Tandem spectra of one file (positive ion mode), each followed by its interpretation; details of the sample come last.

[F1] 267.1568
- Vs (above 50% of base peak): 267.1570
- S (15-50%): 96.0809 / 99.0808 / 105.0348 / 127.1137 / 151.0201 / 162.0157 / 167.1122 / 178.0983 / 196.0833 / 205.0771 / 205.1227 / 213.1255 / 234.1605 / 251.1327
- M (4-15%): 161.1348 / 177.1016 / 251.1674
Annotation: Ion formula probably C15H23O4+. A better scan would help confirm this. tR 206 s.

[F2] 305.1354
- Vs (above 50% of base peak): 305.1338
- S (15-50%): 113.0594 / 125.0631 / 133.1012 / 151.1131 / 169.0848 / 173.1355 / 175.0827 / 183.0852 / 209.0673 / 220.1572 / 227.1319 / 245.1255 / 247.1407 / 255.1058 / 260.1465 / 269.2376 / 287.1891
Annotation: Ion formula probably C15H22NaO5+. Another ion of the same compound would help confirm this. Some main peaks are unassigned, so the spectrum may be mixed. tR 206 s.

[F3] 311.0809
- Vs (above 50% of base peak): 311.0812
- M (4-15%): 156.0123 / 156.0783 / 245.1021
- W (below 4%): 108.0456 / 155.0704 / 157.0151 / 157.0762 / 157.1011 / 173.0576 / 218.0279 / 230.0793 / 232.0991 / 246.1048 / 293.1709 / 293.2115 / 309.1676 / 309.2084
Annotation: Tentatively Sulfadimethoxine, COc1cc(NS(=O)(=O)c2ccc(N)cc2)nc(OC)n1 (C12H14N4O4S, [M+H]+). Class: Benzene and substituted derivatives. tR 207 s.
Ranked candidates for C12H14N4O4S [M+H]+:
Sulfadimethoxine, COc1cc(NS(=O)(=O)c2ccc(N)cc2)nc(OC)n1: 56%
Sulfadoxine, COc1ncnc(NS(=O)(=O)c2ccc(N)cc2)c1OC: 20%
sulphamoprine, COc1cc(OC)nc(NS(=O)(=O)c2ccc(N)cc2)n1: 9%
not listed: 15%
Peak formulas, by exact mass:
311.0812 = C12H15N4O4S+ precursor
245.1021 = C12H13N4O2+
218.0279 = C11H8NO2S+
173.0576 = C6H9N2O4+
157.0762 = C10H9N2+
156.0123 = C6H6NO2S+
155.0704 = C8H11O3+
108.0456 = C6H6NO+

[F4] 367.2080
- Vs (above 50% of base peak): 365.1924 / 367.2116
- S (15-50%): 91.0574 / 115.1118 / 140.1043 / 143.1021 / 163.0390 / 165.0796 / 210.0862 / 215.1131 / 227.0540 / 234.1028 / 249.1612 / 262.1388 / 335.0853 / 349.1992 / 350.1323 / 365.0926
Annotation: Neutral losses: H2O to 349.1992. tR 207 s.

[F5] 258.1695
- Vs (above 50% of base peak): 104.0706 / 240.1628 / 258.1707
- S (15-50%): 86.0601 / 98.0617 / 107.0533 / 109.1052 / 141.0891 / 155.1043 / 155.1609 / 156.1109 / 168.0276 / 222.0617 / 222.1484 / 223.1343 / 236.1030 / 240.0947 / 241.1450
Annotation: Ion formula probably C13H24NO4+. tR 209 s.

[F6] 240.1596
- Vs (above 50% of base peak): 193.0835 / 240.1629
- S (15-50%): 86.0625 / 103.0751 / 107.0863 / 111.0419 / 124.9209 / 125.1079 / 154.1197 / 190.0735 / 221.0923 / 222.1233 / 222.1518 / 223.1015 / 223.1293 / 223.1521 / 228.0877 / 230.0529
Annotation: By mass alone: 107.0863 C8H11+. tR 209 s.

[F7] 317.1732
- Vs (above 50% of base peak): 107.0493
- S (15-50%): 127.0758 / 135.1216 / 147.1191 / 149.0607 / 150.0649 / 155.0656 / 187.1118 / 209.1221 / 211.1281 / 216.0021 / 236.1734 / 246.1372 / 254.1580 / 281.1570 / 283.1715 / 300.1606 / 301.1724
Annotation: Ion formula probably C19H25O4+. A better scan would help confirm this. Some main peaks are unassigned, so the spectrum may be mixed. tR 209 s.

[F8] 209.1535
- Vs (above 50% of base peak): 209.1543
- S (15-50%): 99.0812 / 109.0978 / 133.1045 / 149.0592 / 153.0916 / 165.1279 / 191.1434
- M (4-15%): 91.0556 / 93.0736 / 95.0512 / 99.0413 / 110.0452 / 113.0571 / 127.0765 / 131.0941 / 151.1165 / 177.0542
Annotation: Composition C13H21O2+; not identified further. tR 210 s.

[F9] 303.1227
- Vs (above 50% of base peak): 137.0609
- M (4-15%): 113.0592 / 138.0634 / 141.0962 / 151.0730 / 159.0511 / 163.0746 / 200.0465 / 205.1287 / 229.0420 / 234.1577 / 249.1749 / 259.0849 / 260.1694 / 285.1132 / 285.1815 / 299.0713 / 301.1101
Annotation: Ion formula probably C17H19O5+. tR 210 s.
Peak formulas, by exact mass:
285.1132 = C17H17O4+
163.0746 = C10H11O2+
137.0609 = C8H9O2+
113.0592 = C6H9O2+

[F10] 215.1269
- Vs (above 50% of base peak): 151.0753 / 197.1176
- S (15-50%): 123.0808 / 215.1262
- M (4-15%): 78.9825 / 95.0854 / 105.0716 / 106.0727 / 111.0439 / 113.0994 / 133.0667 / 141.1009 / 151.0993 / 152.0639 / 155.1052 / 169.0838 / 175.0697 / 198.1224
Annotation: Ion formula probably C11H19O4+. tR 211 s.
Peak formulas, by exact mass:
215.1262 = C11H19O4+ precursor
197.1176 = C11H17O3+
155.1052 = C9H15O2+
151.0753 = C9H11O2+
133.0667 = C9H9O+
123.0808 = C8H11O+
111.0439 = C6H7O2+
105.0716 = C8H9+
95.0854 = C7H11+

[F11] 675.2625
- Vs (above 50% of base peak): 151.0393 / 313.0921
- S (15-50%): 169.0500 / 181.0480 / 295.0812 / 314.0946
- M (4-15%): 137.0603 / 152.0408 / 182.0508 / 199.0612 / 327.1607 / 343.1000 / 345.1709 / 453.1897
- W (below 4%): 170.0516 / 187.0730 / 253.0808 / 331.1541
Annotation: [M+H]+ of C34H42O14; a weak lead is COc1cc(CC(CO)C(CO)Cc2ccc(OC3OC(COC(=O)c4ccc(O)c(OC)c4)C(O)C(O)C3O)c(OC)c2)ccc1O or something close to it. tR 212 s.
Ranked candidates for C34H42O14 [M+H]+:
COc1cc(CC(CO)C(CO)Cc2ccc(OC3OC(COC(=O)c4ccc(O)c(OC)c4)C(O)C(O)C3O)c(OC)c2)ccc1O: 57%
not listed: 43%
Peak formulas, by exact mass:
453.1897 = C26H29O7+
345.1709 = C20H25O5+
327.1607 = C20H23O4+
313.0921 = C14H17O8+
295.0812 = C14H15O7+
199.0612 = C9H11O5+
181.0480 = C9H9O4+
169.0500 = C8H9O4+
151.0393 = C8H7O3+
137.0603 = C8H9O2+

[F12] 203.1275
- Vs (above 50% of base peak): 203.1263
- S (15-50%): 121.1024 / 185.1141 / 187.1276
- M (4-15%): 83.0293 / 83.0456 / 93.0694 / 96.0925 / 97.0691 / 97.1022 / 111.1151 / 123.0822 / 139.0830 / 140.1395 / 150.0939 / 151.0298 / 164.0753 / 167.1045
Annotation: Composition C10H19O4+; not identified further. tR 212 s.

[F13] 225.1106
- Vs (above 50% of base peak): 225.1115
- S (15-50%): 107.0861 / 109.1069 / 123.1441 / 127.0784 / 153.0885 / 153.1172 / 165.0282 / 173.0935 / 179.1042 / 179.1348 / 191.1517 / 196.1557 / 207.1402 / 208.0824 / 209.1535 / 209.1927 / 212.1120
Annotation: Composition C10H18NaO4+; not identified further. Another ion of the same compound would help confirm this. Some main peaks are unassigned, so the spectrum may be mixed. tR 212 s.

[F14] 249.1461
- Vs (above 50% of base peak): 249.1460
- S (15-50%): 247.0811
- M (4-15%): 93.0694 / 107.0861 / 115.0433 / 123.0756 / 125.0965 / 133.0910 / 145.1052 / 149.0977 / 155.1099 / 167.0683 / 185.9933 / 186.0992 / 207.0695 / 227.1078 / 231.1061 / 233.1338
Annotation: Ion formula probably C13H22NaO3+. Another ion of the same compound would help confirm this. tR 213 s.

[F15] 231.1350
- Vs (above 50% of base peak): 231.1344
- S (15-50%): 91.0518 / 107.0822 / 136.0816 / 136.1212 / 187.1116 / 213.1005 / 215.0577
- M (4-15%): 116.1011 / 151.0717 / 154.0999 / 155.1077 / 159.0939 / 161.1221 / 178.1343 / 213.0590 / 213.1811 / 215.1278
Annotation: Ion formula probably C13H20NaO2+. Another ion of the same compound would help confirm this. tR 215 s.

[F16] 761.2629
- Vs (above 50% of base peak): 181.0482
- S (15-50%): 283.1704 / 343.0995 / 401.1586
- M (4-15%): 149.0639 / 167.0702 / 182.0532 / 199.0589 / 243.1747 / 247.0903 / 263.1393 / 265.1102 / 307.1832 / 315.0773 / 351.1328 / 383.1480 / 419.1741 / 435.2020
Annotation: Ion formula probably C37H45O17+. tR 216 s.
Peak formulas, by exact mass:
435.2020 = C23H31O8+
383.1480 = C22H23O6+
351.1328 = C14H23O10+
283.1704 = C19H23O2+
265.1102 = C14H17O5+
243.1747 = C17H23O+
199.0589 = C9H11O5+
181.0482 = C9H9O4+
167.0702 = C9H11O3+

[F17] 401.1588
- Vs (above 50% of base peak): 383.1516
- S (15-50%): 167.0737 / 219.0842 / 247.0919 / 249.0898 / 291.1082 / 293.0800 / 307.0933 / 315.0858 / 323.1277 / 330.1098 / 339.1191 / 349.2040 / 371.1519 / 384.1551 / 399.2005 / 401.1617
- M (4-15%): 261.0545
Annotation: Ion formula probably C22H25O7+. tR 219 s.
Peak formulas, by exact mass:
401.1617 = C22H25O7+ precursor
383.1516 = C22H23O6+
371.1519 = C21H23O6+
339.1191 = C20H19O5+
323.1277 = C20H19O4+
315.0858 = C17H15O6+
307.0933 = C19H15O4+
249.0898 = C17H13O2+
219.0842 = C9H15O6+

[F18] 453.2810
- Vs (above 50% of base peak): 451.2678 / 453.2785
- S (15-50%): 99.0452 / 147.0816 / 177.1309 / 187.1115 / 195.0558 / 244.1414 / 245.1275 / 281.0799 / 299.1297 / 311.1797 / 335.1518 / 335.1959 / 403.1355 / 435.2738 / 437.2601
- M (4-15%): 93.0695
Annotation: Neutral losses: H2O to 435.2738. tR 219 s.

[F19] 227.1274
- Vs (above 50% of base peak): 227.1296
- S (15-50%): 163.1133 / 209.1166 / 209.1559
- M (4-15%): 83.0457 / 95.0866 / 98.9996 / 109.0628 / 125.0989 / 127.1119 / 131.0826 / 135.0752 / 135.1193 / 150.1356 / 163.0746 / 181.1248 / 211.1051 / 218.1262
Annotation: Composition C12H19O4+; not identified further. tR 220 s.

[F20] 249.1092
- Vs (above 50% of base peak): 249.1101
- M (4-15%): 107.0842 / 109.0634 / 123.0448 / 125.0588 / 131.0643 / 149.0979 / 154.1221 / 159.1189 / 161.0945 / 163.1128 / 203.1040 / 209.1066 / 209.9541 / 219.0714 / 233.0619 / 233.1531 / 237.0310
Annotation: Composition C12H18NaO4+; not identified further. Another ion of the same compound would help confirm this. tR 220 s.

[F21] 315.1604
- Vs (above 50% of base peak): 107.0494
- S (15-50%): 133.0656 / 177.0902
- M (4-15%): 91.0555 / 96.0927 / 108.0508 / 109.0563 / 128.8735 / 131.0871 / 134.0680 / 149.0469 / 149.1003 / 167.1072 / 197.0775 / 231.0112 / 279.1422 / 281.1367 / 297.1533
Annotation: Ion C19H23O4+, likely [M+H]+ of C19H22O4; structure open. tR 221 s.
Peak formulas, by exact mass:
177.0902 = C11H13O2+
167.1072 = C10H15O2+
133.0656 = C9H9O+
131.0871 = C10H11+
107.0494 = C7H7O+
91.0555 = C7H7+

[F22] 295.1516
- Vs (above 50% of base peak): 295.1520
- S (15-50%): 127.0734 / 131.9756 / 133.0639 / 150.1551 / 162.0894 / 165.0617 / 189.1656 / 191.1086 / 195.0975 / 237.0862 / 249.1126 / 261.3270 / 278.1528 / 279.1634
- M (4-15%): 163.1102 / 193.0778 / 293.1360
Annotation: Ion formula probably C16H23O5+. A better scan would help confirm this. tR 221 s.

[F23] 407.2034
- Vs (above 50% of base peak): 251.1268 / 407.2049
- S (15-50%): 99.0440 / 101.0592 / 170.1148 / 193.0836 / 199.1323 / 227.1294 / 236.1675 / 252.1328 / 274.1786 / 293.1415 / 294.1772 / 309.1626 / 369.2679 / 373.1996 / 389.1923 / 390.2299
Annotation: Ion formula probably C20H32NaO7+. This spectrum alone may not be enough to confirm it. tR 222 s.
Peak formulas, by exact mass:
407.2049 = C20H32NaO7+ precursor
389.1923 = C20H30NaO6+
293.1415 = C16H21O5+
227.1294 = C12H19O4+
193.0836 = C9H14NaO3+
101.0592 = C5H9O2+
99.0440 = C5H7O2+

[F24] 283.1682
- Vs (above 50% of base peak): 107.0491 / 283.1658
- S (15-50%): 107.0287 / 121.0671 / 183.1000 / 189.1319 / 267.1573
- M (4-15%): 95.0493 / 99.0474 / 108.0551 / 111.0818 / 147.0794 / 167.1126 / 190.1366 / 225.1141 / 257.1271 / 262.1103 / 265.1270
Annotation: Ion formula probably C19H23O2+. tR 223 s.

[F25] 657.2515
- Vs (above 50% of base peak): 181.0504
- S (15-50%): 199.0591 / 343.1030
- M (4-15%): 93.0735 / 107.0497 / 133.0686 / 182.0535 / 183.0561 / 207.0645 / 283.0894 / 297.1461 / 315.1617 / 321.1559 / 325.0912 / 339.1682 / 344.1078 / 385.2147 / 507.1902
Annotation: Ion C34H41O13+, likely [M+H]+ of C34H40O13; structure open. A better scan would help confirm this. tR 223 s.
Peak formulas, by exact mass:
507.1902 = C25H31O11+
385.2147 = C27H29O2+
343.1030 = C15H19O9+
339.1682 = C14H27O9+
325.0912 = C15H17O8+
321.1559 = C14H25O8+
297.1461 = C19H21O3+
207.0645 = C11H11O4+
199.0591 = C9H11O5+
181.0504 = C9H9O4+
107.0497 = C7H7O+

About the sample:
MS platform: maXis
Study design: Healthy volunteers wore silver-threaded (X-Static) and non-silver T-shirts in alternating phases over about 11 weeks. Skin swabs from armpits, chest and back, plus shirt swabs, were profiled by LC-MS/MS to see how silver clothing changes skin chemistry and microbiome.
This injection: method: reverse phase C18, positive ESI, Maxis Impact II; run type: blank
Title: Lululemon clothes study
